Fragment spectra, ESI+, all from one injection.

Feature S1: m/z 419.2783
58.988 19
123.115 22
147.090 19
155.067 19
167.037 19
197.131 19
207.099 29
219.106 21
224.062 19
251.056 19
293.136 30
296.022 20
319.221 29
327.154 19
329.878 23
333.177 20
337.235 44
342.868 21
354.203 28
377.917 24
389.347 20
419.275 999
Tentative composition C23H40NaO5+. Another ion of the same compound would help confirm this. It comes off at 6.5 min.

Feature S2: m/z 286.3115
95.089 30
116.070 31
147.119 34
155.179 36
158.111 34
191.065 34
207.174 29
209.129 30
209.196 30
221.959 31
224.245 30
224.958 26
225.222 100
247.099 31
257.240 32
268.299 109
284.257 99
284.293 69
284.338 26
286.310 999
Tentative composition C18H40NO+. A better scan would help confirm this. It comes off at 6.8 min.

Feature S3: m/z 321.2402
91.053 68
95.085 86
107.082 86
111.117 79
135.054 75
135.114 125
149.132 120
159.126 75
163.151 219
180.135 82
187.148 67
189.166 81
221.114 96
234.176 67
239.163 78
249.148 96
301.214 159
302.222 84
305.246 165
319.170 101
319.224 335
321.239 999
Tentative composition C20H33O3+. A better scan would help confirm this. It comes off at 6.9 min.

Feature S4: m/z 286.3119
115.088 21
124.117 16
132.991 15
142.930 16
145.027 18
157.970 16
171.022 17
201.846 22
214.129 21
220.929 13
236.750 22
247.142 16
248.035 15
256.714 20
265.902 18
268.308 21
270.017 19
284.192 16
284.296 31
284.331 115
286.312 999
Tentative composition C18H40NO+. A better scan would help confirm this. It comes off at 7.3 min.

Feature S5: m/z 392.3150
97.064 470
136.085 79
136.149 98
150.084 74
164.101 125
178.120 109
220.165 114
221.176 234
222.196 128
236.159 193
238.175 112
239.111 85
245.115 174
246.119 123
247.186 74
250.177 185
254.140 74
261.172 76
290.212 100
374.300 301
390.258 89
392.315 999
Tentative composition C24H42NO3+. A better scan would help confirm this. It comes off at 7.5 min.

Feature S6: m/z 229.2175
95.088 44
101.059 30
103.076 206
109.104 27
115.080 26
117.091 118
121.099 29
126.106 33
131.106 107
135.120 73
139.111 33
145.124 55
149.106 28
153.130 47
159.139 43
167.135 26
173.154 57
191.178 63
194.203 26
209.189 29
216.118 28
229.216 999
Tentative composition C14H29O2+. It comes off at 7.6 min.

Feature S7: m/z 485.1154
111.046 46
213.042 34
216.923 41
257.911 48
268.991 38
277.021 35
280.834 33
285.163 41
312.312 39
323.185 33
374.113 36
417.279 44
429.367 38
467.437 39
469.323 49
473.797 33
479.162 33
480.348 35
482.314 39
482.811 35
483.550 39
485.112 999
Tentative composition C23H21F3N2NaO3S+. Another ion of the same compound would help confirm this. It comes off at 7.7 min.

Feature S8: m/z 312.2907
109.104 47
187.925 42
213.073 43
213.224 62
218.873 48
235.243 43 C17H31+ loss of C2H7NO2
249.083 54
253.253 628 C17H33O+ loss of C2H5NO
254.259 76
255.263 63
271.282 61
272.288 47
278.869 54
290.237 50
291.883 41
310.275 42
312.289 999 precursor
Tentative composition C19H38NO2+. It comes off at 8.1 min.

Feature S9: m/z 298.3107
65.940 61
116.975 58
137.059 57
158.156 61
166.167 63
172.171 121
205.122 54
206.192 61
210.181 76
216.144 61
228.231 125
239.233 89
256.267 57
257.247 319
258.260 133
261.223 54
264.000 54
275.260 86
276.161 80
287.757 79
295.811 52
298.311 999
Tentative composition C19H40NO+. It comes off at 8.7 min.

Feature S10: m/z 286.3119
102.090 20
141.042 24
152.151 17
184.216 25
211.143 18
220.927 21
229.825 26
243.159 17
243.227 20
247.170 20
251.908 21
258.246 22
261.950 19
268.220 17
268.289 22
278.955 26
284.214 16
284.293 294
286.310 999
Composition C18H40NO+; not identified further. A better scan would help confirm this. It comes off at 8.9 min.

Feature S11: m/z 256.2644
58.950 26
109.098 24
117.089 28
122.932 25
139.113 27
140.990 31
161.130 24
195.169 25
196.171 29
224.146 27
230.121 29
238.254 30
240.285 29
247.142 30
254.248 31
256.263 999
Tentative composition C16H34NO+. A better scan would help confirm this. It comes off at 9.1 min.

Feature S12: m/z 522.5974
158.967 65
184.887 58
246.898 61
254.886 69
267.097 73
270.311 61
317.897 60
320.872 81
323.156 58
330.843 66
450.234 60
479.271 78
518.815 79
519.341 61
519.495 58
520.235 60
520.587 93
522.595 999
Tentative composition C36H76N+. It comes off at 9.4 min.

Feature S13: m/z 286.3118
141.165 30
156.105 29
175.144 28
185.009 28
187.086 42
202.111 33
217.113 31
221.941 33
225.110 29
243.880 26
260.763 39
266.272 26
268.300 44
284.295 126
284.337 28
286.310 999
Composition C18H40NO+; not identified further. A better scan would help confirm this. It comes off at 9.4 min.

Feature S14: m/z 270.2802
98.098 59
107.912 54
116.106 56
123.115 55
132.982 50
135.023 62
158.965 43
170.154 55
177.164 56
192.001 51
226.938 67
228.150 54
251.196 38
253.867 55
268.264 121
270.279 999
Tentative composition C17H36NO+. A better scan would help confirm this. It comes off at 9.4 min.

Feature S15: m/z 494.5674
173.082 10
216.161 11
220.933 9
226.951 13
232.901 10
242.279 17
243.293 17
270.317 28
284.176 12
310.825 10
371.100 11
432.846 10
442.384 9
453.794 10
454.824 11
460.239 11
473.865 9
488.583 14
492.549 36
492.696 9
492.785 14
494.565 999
Tentative composition C34H72N+. It comes off at 9.7 min.

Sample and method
Species: Cyanobacteria
MS platform: maXis
Preparation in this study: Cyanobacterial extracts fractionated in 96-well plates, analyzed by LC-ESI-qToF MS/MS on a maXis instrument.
Sample: method: LC-ESI-qToF MS/MS, maXis
Title: Cyanobacteria
MassIVE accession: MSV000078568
